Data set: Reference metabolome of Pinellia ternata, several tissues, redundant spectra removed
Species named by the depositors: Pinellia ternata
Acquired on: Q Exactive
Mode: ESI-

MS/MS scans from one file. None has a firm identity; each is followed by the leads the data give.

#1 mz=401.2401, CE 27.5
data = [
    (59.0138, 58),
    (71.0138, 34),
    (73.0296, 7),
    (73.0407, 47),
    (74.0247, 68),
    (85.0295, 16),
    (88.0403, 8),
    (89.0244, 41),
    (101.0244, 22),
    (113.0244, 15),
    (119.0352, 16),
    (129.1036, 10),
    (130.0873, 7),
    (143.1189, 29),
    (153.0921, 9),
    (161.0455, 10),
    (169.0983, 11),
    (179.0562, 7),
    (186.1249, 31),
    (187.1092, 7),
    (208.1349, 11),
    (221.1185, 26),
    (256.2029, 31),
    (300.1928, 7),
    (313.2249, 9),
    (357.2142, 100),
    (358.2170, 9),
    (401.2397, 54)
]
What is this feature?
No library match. Ranked ion formulas (unconfirmed): C18H33N4O6-, score 0.38. By mass alone: 89.0244 C3H5O3-, 74.0247 C2H4NO2-, 73.0407 C2H5N2O-, 71.0138 C3H3O2-, 59.0138 C2H3O2-. Possible markers: 89.0244 (lactate), 74.0247 (glycinate).

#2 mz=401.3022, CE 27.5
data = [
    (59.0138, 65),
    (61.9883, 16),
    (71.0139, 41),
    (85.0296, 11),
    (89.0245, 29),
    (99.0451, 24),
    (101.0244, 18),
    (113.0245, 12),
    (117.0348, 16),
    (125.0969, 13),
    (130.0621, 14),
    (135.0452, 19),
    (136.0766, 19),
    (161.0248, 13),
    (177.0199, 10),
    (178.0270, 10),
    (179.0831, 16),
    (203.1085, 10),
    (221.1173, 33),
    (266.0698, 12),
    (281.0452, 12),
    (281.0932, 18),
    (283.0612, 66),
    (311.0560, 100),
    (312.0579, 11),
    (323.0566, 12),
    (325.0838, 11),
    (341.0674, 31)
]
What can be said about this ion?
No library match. No confident formula. By mass alone: 136.0766 C8H10NO-, 99.0451 C5H7O2-, 89.0245 C3H5O3-, 71.0139 C3H3O2-, 59.0138 C2H3O2-. Possible markers: 89.0245 (lactate).

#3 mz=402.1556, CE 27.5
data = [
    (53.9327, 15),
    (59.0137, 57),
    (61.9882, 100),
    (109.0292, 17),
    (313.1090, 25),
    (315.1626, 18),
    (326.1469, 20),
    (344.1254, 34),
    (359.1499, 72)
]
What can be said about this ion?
Main product ions: 359.1499 C20H23O6-, 59.0137 C2H3O2-. Ion formula probably C21H24NO7-.

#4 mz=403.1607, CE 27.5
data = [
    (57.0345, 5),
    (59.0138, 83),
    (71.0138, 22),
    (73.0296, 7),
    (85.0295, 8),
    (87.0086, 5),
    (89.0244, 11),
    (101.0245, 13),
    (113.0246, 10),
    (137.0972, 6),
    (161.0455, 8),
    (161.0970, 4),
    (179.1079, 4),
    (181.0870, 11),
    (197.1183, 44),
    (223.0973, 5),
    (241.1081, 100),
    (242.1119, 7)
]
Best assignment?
[M-H]- of C18H28O10; a weak lead is CC(=CC=CCC(C)C(O)CC(=O)O)C(=O)OC1OC(CO)C(O)C(O)C1O or something close to it.

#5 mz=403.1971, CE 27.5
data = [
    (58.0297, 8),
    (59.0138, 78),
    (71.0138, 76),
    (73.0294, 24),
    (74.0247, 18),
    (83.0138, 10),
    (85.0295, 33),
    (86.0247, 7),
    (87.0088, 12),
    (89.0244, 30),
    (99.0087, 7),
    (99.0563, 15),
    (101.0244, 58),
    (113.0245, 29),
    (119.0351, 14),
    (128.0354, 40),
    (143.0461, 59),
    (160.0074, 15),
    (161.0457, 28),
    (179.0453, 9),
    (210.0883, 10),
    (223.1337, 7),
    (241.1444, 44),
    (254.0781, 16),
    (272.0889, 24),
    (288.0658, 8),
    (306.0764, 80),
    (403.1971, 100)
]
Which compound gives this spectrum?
Ion formula C19H31O9-; adduct and structure open.

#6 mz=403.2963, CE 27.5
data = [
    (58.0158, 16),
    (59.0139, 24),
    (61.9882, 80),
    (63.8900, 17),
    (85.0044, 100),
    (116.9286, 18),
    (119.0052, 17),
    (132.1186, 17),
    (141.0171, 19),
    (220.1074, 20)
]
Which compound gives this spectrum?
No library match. Ranked ion formulas (unconfirmed): C24H39N2O3-, score 0.40. By mass alone: 59.0139 C2H3O2-.

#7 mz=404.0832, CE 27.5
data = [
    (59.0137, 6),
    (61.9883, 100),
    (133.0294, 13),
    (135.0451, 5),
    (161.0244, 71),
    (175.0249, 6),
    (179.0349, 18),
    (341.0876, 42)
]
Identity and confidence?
Peaks explained: 179.0349 C9H7O4-, 161.0244 C9H5O3-, 133.0294 C8H5O2-. Ion formula probably C15H18NO12-.

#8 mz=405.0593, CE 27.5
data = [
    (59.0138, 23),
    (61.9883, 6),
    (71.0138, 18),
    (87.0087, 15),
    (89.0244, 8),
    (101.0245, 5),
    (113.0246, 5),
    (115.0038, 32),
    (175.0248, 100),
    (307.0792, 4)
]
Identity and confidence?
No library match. No confident formula. By mass alone: 115.0038 C4H3O4-, 89.0244 C3H5O3-, 87.0087 C3H3O3-, 71.0138 C3H3O2-, 59.0138 C2H3O2-.

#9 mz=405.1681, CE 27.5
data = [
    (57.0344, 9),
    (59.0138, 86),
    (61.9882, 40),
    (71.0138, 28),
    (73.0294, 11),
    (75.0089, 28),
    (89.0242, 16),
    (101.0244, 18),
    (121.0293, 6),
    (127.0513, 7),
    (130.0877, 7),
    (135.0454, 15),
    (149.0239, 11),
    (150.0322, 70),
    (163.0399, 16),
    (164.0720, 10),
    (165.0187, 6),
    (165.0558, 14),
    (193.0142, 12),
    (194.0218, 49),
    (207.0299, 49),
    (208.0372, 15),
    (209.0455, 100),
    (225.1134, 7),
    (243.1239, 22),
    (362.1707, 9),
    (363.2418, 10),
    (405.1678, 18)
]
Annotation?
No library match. Ranked ion formulas (unconfirmed): C20H25N2O7-, score 0.14. By mass alone: 101.0244 C4H5O3-, 89.0242 C3H5O3-, 75.0089 C2H3O3-, 71.0138 C3H3O2-, 59.0138 C2H3O2-. Possible markers: 89.0242 (lactate).

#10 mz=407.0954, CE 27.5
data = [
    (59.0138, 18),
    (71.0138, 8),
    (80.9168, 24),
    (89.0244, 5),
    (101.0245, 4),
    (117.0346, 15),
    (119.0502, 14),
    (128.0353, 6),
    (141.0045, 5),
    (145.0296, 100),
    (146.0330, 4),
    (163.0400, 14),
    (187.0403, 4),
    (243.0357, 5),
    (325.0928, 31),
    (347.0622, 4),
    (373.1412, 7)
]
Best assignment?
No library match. No confident formula. By mass alone: 128.0353 C5H6NO3-, 71.0138 C3H3O2-, 59.0138 C2H3O2-.

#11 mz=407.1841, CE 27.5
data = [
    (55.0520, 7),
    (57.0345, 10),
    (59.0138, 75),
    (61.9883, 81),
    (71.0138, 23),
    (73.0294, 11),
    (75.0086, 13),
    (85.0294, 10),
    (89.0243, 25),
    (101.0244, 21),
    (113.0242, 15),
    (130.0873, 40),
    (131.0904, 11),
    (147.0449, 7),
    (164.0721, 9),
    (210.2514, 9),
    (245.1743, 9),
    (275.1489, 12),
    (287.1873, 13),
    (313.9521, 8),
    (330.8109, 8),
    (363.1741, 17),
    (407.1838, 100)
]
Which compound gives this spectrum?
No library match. No confident formula. By mass alone: 130.0873 C6H12NO2-, 101.0244 C4H5O3-, 89.0243 C3H5O3-, 71.0138 C3H3O2-, 59.0138 C2H3O2-. Possible markers: 89.0243 (lactate).

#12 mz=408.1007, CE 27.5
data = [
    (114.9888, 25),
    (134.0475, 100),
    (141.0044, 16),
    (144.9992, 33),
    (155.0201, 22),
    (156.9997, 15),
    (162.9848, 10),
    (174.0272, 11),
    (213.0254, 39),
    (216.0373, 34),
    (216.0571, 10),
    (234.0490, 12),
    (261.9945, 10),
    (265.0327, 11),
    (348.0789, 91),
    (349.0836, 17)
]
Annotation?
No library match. No confident formula. Losses from the precursor: C2H4O2 to 348.0789. By mass alone: 134.0475 C5H4N5-. Possible markers: 134.0475 (deprotonated adenine).

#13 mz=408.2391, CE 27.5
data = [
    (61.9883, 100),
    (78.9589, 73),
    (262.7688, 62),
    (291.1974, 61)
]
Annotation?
Ion formula probably C22H34NO6-.

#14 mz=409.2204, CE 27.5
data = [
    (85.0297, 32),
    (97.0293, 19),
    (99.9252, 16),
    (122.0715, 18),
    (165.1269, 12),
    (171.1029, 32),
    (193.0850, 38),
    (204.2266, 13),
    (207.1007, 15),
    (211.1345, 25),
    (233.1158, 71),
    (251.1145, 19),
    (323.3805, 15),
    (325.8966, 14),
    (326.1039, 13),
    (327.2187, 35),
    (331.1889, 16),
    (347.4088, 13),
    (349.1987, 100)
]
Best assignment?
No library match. No confident formula. Losses from the precursor: C2H4O2 to 349.1987. By mass alone: 171.1029 C9H15O3-, 97.0293 C5H5O2-, 85.0297 C4H5O2-.

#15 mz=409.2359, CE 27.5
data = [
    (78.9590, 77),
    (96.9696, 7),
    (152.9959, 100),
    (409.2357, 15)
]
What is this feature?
Likely the lipid LPA 16:0 (C19H39O7P, [M-H]-).
